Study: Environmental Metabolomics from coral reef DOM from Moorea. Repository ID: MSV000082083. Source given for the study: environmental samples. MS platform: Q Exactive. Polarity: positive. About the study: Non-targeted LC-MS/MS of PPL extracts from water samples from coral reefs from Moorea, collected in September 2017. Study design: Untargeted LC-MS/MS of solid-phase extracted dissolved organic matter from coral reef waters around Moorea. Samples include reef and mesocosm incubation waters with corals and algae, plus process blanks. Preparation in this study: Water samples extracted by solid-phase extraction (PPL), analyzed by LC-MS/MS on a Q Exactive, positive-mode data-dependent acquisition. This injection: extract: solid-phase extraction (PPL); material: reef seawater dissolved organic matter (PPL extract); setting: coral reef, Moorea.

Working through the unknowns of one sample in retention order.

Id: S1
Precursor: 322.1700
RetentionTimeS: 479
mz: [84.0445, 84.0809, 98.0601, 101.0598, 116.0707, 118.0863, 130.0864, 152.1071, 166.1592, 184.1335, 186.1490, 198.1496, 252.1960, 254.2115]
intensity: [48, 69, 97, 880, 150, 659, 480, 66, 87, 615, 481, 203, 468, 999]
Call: Low-mass fragments fit 166.1592 C11H20N+, 152.1071 C9H14NO+, 130.0864 C6H12NO2+, 118.0863 C5H12NO2+, 116.0707 C5H10NO2+, 101.0598 C5H9O2+, 98.0601 C5H8NO+, 84.0809 C5H10N+.

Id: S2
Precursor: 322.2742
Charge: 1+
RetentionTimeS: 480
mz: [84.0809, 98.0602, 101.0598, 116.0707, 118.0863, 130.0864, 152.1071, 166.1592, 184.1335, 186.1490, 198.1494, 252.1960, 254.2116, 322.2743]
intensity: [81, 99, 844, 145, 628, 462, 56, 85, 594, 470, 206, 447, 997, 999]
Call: Likely formula C20H35NO2 ([M+H]+, ion C20H36NO2+).
Annotated peaks: m/z 322.2743 precursor; m/z 254.2116 C15H28NO2+ loss of C5H8; m/z 252.1960 C15H26NO2+ loss of C5H10; m/z 198.1494 C11H20NO2+; m/z 186.1490 C10H20NO2+; m/z 184.1335 C10H18NO2+; m/z 166.1592 C11H20N+; m/z 152.1071 C9H14NO+; m/z 130.0864 C6H12NO2+; m/z 118.0863 C5H12NO2+; m/z 116.0707 C5H10NO2+; m/z 101.0598 C5H9O2+; m/z 98.0602 C5H8NO+; m/z 84.0809 C5H10N+

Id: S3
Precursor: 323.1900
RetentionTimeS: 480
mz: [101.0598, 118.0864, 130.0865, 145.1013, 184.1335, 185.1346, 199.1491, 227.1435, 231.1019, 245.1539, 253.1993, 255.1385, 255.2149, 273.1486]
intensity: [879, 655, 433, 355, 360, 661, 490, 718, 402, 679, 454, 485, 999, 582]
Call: Low-mass fragments fit 145.1013 C11H13+, 118.0864 C5H12NO2+, 101.0598 C5H9O2+.

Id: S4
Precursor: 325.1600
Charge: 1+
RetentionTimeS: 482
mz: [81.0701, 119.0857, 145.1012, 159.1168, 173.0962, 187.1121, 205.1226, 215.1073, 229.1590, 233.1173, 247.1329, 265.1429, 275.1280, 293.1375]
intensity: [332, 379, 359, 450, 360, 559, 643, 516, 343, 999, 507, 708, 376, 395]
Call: Reads as calcium adduct ion (CaC12H31NO4S+).

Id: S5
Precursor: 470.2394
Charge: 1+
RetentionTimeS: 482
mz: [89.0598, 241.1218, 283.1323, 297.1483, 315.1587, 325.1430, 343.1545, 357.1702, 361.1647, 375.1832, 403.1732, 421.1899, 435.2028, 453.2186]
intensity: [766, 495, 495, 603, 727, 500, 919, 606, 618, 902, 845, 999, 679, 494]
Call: Likely formula C23H32O9 ([M+NH4]+, ion C23H36NO9+).
Annotated peaks: m/z 435.2028 C23H31O8+ loss of H2O + NH3; m/z 361.1647 C20H25O6+; m/z 357.1702 C21H25O5+; m/z 343.1545 C20H23O5+; m/z 325.1430 C20H21O4+; m/z 241.1218 C16H17O2+; m/z 89.0598 C4H9O2+

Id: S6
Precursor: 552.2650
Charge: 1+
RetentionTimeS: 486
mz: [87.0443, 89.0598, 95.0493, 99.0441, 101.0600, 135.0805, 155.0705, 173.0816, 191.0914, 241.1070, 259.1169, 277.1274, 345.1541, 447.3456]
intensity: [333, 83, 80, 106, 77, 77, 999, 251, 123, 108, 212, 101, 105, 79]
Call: Likely CC(O)CC(=O)OC(C)CC(=O)OC(C)CC(=O)OC(C)CC(=O)OC(C)CC(=O)OC(C)CC(=O)O (C24H38O13, [M+NH4]+). Likely class: Carboxylic acids and derivatives.
Annotated peaks: m/z 345.1541 C16H25O8+; m/z 277.1274 C12H21O7+; m/z 259.1169 C12H19O6+; m/z 241.1070 C12H17O5+; m/z 191.0914 C8H15O5+; m/z 173.0816 C8H13O4+; m/z 155.0705 C8H11O3+; m/z 135.0805 C9H11O+; m/z 101.0600 C5H9O2+; m/z 99.0441 C5H7O2+; m/z 95.0493 C6H7O+; m/z 89.0598 C4H9O2+; m/z 87.0443 C4H7O2+
Structure candidates for C24H38O13 [M+NH4]+, most likely first: CC(O)CC(=O)OC(C)CC(=O)OC(C)CC(=O)OC(C)CC(=O)OC(C)CC(=O)OC(C)CC(=O)O 72%; none of these 28%

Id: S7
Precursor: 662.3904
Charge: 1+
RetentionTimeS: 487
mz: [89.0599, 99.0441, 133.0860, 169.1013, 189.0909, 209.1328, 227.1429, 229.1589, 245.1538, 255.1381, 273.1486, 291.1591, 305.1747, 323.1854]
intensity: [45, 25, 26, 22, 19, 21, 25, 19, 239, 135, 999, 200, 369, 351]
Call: Best ion formula, uncertain: C36H56NO10+.
Annotated peaks: m/z 323.1854 C18H27O5+; m/z 305.1747 C18H25O4+; m/z 291.1591 C17H23O4+; m/z 273.1486 C17H21O3+; m/z 255.1381 C17H19O2+; m/z 245.1538 C16H21O2+

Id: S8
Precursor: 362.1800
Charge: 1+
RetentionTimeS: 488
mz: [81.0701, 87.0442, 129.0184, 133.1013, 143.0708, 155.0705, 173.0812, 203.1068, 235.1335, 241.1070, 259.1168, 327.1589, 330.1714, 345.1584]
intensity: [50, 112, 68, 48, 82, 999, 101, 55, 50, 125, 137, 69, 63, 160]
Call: [M+NH4]+ of C16H24O8; best candidate, uncertain: CC1CC(=O)OC(C)CC(=O)OC(C)CC(=O)OC(C)CC(=O)O1.
Annotated peaks: m/z 241.1070 C12H17O5+; m/z 235.1335 C14H19O3+; m/z 203.1068 C13H15O2+; m/z 173.0812 C8H13O4+; m/z 155.0705 C8H11O3+; m/z 143.0708 C7H11O3+; m/z 133.1013 C10H13+; m/z 129.0184 C5H5O4+; m/z 87.0442 C4H7O2+; m/z 81.0701 C6H9+
Structure candidates for C16H24O8 [M+NH4]+, most likely first: CC1CC(=O)OC(C)CC(=O)OC(C)CC(=O)OC(C)CC(=O)O1 51%; none of these 49%

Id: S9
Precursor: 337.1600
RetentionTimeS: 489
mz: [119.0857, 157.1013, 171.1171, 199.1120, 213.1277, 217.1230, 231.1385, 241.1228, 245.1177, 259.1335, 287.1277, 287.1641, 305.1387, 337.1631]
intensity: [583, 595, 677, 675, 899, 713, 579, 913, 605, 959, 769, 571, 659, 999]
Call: Reads as calcium adduct ion (CaC13H31NO4S+).

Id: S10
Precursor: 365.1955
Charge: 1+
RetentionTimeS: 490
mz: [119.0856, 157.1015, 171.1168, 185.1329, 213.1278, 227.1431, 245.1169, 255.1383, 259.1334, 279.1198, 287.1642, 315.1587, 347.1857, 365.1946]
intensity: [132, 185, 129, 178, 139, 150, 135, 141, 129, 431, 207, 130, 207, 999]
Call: Likely formula C20H28O6 ([M+H]+, ion C20H29O6+).
Annotated peaks: m/z 365.1946 precursor; m/z 347.1857 C20H27O5+ loss of H2O; m/z 315.1587 C19H23O4+ loss of CH6O2; m/z 287.1642 C18H23O3+ loss of C2H6O3; m/z 259.1334 C16H19O3+; m/z 255.1383 C17H19O2+; m/z 245.1169 C15H17O3+; m/z 227.1431 C16H19O+; m/z 213.1278 C15H17O+; m/z 185.1329 C14H17+; m/z 171.1168 C13H15+; m/z 157.1015 C12H13+; m/z 119.0856 C9H11+

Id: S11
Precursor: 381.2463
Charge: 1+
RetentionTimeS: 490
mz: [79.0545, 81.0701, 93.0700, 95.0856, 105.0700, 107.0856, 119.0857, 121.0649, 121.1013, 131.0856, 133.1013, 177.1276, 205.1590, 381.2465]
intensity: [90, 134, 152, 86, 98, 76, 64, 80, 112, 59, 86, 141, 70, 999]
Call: Low-mass fragments fit 133.1013 C10H13+, 131.0856 C10H11+, 121.1013 C9H13+, 121.0649 C8H9O+, 119.0857 C9H11+, 107.0856 C8H11+, 105.0700 C8H9+, 95.0856 C7H11+, 93.0700 C7H9+, 81.0701 C6H9+, 79.0545 C6H7+. Candidate ion formulas, none certain: C22H37O3S+ (score 0.48, explains 100%).

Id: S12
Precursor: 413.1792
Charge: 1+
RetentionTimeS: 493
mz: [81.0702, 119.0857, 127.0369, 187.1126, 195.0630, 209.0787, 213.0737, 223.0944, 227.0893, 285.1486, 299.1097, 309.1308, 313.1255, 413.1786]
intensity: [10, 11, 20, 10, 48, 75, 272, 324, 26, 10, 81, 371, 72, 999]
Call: Likely formula C18H30O9 ([M+Na]+, ion C18H30NaO9+).
Annotated peaks: m/z 413.1786 precursor; m/z 313.1255 C13H22NaO7+; m/z 309.1308 C14H22NaO6+; m/z 299.1097 C12H20NaO7+; m/z 227.0893 C9H16NaO5+; m/z 223.0944 C10H16NaO4+; m/z 213.0737 C8H14NaO5+; m/z 209.0787 C9H14NaO4+; m/z 195.0630 C8H12NaO4+; m/z 127.0369 C4H8NaO3+

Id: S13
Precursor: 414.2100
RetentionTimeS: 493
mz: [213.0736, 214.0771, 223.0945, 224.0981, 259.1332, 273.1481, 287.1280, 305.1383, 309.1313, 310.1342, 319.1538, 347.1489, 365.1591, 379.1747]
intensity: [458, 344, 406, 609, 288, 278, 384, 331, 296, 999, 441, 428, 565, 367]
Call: Unknown.

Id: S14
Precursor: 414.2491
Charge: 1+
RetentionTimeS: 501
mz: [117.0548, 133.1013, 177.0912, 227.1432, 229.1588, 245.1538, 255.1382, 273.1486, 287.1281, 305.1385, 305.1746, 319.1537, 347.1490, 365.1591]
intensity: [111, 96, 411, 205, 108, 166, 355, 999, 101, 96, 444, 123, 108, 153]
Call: Best ion formula, uncertain: C21H36NO7+. Some main peaks are unassigned, so the spectrum may be mixed.

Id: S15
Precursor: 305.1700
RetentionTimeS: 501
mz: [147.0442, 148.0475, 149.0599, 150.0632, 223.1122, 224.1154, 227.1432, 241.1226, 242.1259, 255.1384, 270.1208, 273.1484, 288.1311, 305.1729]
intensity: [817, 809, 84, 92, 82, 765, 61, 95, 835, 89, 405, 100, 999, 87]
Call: Reads as calcium adduct ion (CaC13H31NO2S+).

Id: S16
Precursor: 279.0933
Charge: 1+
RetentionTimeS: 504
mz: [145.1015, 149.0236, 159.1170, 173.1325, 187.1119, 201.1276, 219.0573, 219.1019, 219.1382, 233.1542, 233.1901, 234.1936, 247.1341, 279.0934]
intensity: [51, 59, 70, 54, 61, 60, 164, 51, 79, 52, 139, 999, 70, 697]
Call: Best ion formula, uncertain: C18H16OP+. This scan alone may not settle the call.

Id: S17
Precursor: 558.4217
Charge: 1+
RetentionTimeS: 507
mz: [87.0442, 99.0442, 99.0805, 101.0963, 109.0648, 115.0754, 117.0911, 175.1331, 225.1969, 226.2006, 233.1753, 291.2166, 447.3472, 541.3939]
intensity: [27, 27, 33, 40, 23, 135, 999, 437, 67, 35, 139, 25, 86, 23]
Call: [M+NH4]+ of C27H56O10; best candidate, uncertain: PPG (9), CC(O)COC(C)COC(C)COC(C)COC(C)COC(C)COC(C)COC(C)COC(C)CO. Likely class: Organooxygen compounds.
Annotated peaks: m/z 233.1753 C12H25O4+; m/z 175.1331 C9H19O3+; m/z 117.0911 C6H13O2+; m/z 115.0754 C6H11O2+; m/z 101.0963 C6H13O+
Structure candidates for C27H56O10 [M+NH4]+, most likely first: PPG (9), CC(O)COC(C)COC(C)COC(C)COC(C)COC(C)COC(C)COC(C)COC(C)CO 66%; none of these 34%

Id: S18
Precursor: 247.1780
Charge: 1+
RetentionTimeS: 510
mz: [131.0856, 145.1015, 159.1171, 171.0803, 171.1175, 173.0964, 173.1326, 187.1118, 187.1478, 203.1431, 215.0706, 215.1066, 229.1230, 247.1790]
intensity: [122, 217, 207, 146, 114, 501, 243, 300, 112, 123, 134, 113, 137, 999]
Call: Best ion formula, uncertain: C13H24N2NaO+. Another ion of the same compound would help confirm this.

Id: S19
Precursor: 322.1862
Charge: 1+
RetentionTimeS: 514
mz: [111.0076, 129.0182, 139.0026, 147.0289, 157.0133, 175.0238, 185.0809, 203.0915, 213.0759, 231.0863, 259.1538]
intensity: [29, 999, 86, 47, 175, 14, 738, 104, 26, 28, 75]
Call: Tentatively 1,3-Dibutyl citrate, CCCCOC(=O)CC(O)(CC(=O)OCCCC)C(=O)O or a related isomer (C14H24O7, [M+NH4]+). Likely class: Carboxylic acids and derivatives.
Annotated peaks: m/z 259.1538 C13H23O5+ loss of CH5NO2; m/z 203.0915 C9H15O5+; m/z 157.0133 C6H5O5+; m/z 147.0289 C5H7O5+; m/z 129.0182 C5H5O4+
Structure candidates for C14H24O7 [M+NH4]+, most likely first: 1,3-Dibutyl citrate, CCCCOC(=O)CC(O)(CC(=O)OCCCC)C(=O)O 28%; 5-butoxy-3-butoxycarbonyl-3-hydroxy-5-oxopentanoic acid, CCCCOC(=O)CC(O)(CC(=O)O)C(=O)OCCCC 9%; none of these 63%

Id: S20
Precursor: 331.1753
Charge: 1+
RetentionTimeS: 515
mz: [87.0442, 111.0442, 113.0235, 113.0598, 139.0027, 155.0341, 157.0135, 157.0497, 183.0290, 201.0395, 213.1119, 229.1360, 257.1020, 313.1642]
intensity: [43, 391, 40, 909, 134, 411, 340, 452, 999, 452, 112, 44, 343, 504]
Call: Likely formula C16H26O7 ([M+H]+, ion C16H27O7+).
Annotated peaks: m/z 313.1642 C16H25O6+ loss of H2O; m/z 257.1020 C12H17O6+ loss of C4H10O; m/z 213.1119 C11H17O4+; m/z 201.0395 C8H9O6+; m/z 157.0497 C7H9O4+; m/z 157.0135 C6H5O5+; m/z 155.0341 C7H7O4+; m/z 113.0598 C6H9O2+; m/z 111.0442 C6H7O2+; m/z 87.0442 C4H7O2+

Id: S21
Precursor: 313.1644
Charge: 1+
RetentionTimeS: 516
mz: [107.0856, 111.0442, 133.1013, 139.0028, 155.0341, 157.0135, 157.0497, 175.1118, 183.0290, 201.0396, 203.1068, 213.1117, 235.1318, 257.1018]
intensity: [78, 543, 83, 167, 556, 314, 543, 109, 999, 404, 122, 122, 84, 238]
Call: Likely formula C16H24O6 ([M+H]+, ion C16H25O6+).
Annotated peaks: m/z 257.1018 C12H17O6+ loss of C4H8; m/z 213.1117 C11H17O4+; m/z 203.1068 C13H15O2+; m/z 201.0396 C8H9O6+; m/z 183.0290 C8H7O5+; m/z 175.1118 C12H15O+; m/z 157.0497 C7H9O4+; m/z 157.0135 C6H5O5+; m/z 155.0341 C7H7O4+; m/z 133.1013 C10H13+; m/z 111.0442 C6H7O2+; m/z 107.0856 C8H11+

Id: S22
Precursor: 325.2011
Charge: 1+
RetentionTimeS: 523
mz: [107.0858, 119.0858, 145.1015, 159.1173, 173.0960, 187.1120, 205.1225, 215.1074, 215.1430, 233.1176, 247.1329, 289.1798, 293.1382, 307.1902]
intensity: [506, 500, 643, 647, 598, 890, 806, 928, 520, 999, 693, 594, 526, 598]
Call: Likely formula C18H28O5 ([M+H]+, ion C18H29O5+). This scan alone may not settle the call.
Annotated peaks: m/z 307.1902 C18H27O4+ loss of H2O; m/z 289.1798 C18H25O3+ loss of 2 H2O; m/z 247.1329 C15H19O3+ loss of C3H10O2; m/z 215.1430 C15H19O+; m/z 205.1225 C13H17O2+; m/z 173.0960 C12H13O+; m/z 159.1173 C12H15+; m/z 145.1015 C11H13+; m/z 119.0858 C9H11+; m/z 107.0858 C8H11+

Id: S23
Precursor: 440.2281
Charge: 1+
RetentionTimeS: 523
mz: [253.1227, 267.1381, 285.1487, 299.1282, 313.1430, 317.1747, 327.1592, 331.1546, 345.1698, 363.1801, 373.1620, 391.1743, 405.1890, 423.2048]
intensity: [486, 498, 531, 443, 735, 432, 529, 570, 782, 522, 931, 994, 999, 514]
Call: Likely formula C22H30O8 ([M+NH4]+, ion C22H34NO8+).
Annotated peaks: m/z 391.1743 C21H27O7+ loss of CH7NO; m/z 363.1801 C20H27O6+ loss of C2H7NO2; m/z 345.1698 C20H25O5+ loss of C2H9NO3; m/z 331.1546 C19H23O5+; m/z 327.1592 C20H23O4+; m/z 317.1747 C19H25O4+; m/z 313.1430 C19H21O4+

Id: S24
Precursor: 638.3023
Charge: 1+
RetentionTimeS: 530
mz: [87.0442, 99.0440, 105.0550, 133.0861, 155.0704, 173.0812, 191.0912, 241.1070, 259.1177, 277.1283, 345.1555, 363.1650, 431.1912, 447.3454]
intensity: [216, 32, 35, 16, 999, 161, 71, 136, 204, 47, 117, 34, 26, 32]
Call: Likely CC(O)CC(=O)OC(C)CC(=O)OC(C)CC(=O)OC(C)CC(=O)OC(C)CC(=O)OC(C)CC(=O)OC(C)CC(=O)O (C28H44O15, [M+NH4]+). Likely class: Carboxylic acids and derivatives.
Annotated peaks: m/z 345.1555 C16H25O8+; m/z 277.1283 C12H21O7+; m/z 259.1177 C12H19O6+; m/z 241.1070 C12H17O5+; m/z 191.0912 C8H15O5+; m/z 173.0812 C8H13O4+; m/z 155.0704 C8H11O3+; m/z 87.0442 C4H7O2+
Structure candidates for C28H44O15 [M+NH4]+, most likely first: CC(O)CC(=O)OC(C)CC(=O)OC(C)CC(=O)OC(C)CC(=O)OC(C)CC(=O)OC(C)CC(=O)OC(C)CC(=O)O 75%; none of these 25%

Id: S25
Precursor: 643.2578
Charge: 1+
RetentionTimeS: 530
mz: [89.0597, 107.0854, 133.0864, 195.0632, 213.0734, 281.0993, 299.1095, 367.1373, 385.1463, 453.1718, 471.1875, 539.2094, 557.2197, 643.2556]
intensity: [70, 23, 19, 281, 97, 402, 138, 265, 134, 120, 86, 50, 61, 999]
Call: Likely CC(O)CC(=O)OC(C)CC(=O)OC(C)CC(=O)OC(C)CC(=O)OC(C)CC(=O)OC(C)CC(=O)OC(C)CC(=O)O (C28H44O15, [M+Na]+). Likely class: Carboxylic acids and derivatives.
Annotated peaks: m/z 643.2556 precursor; m/z 557.2197 C24H38NaO13+ loss of C4H6O2; m/z 539.2094 C24H36NaO12+; m/z 471.1875 C22H31O11+; m/z 453.1718 C20H30NaO10+; m/z 385.1463 C16H26NaO9+; m/z 367.1373 C16H24NaO8+; m/z 299.1095 C12H20NaO7+; m/z 281.0993 C12H18NaO6+; m/z 213.0734 C8H14NaO5+; m/z 195.0632 C8H12NaO4+; m/z 133.0864 C6H13O3+ (piece *C(C)OC(=O)CC(C)O); m/z 107.0854 C8H11+; m/z 89.0597 C4H9O2+
Structure candidates for C28H44O15 [M+Na]+, most likely first: CC(O)CC(=O)OC(C)CC(=O)OC(C)CC(=O)OC(C)CC(=O)OC(C)CC(=O)OC(C)CC(=O)OC(C)CC(=O)O 78%; none of these 22%

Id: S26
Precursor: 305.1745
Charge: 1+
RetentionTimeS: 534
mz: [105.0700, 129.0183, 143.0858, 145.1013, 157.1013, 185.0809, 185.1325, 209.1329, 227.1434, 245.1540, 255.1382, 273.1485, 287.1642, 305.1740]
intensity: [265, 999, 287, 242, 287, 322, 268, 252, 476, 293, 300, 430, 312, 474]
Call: Best ion formula, uncertain: C18H25O4+. This scan alone may not settle the call.
Annotated peaks: m/z 305.1740 precursor; m/z 287.1642 C18H23O3+ loss of H2O; m/z 273.1485 C17H21O3+ loss of CH4O; m/z 255.1382 C17H19O2+ loss of CH6O2; m/z 245.1540 C16H21O2+ loss of C2H4O2; m/z 227.1434 C16H19O+ loss of C2H6O3; m/z 209.1329 C16H17+ loss of C2H8O4; m/z 185.1325 C14H17+; m/z 185.0809 C9H13O4+; m/z 157.1013 C12H13+; m/z 145.1013 C11H13+; m/z 143.0858 C11H11+; m/z 129.0183 C5H5O4+; m/z 105.0700 C8H9+

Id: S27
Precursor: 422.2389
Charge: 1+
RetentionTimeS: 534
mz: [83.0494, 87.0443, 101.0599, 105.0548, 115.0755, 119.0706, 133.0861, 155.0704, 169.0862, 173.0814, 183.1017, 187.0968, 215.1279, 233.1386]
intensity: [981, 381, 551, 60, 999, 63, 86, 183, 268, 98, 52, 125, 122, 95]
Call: Likely formula C19H32O9 ([M+NH4]+, ion C19H36NO9+). This scan alone may not settle the call.
Annotated peaks: m/z 233.1386 C11H21O5+; m/z 215.1279 C11H19O4+; m/z 187.0968 C9H15O4+; m/z 183.1017 C10H15O3+; m/z 173.0814 C8H13O4+; m/z 169.0862 C9H13O3+; m/z 155.0704 C8H11O3+; m/z 133.0861 C6H13O3+; m/z 119.0706 C5H11O3+; m/z 115.0755 C6H11O2+; m/z 105.0548 C4H9O3+; m/z 101.0599 C5H9O2+; m/z 87.0443 C4H7O2+; m/z 83.0494 C5H7O+

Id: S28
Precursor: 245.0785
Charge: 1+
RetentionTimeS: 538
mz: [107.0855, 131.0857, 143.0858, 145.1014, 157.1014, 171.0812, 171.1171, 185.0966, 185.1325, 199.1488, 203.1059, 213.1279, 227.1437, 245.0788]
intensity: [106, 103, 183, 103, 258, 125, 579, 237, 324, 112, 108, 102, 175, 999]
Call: Best ion formula, uncertain: C12H14NaO4+.

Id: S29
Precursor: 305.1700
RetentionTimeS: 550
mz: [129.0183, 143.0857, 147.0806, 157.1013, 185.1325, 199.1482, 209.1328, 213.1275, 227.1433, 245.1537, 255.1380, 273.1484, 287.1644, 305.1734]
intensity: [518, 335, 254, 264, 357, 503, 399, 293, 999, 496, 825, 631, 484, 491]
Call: Low-mass fragments fit 157.1013 C12H13+, 143.0857 C11H11+, 129.0183 C5H5O4+.
